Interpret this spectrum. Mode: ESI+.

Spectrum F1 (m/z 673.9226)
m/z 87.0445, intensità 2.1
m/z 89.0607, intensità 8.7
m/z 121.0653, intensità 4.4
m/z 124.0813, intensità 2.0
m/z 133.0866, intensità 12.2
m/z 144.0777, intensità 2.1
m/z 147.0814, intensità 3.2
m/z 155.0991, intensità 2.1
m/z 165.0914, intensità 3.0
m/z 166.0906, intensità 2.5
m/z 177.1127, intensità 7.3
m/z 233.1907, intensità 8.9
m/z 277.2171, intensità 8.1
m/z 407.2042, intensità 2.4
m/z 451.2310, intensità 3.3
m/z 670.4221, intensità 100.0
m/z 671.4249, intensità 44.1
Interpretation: Fragments with one fitting formula: 133.0866 C6H13O3+, 89.0607 C4H9O2+. Formula: undetermined. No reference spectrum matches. It comes off at 6.6 min.

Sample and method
Species: Homo sapiens
Instrument: maXis
Preparation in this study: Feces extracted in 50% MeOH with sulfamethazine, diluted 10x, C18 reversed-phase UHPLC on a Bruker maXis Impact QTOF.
This injection: method: C18 RP-UHPLC, Bruker maXis Impact; material: feces; clinical group: HIV infection with opioid and methamphetamine addiction; extract: 50% methanol; treatment: with buffer
Study: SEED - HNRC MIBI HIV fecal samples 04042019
Tags: CMI, SEED, HIV, fecal, Human
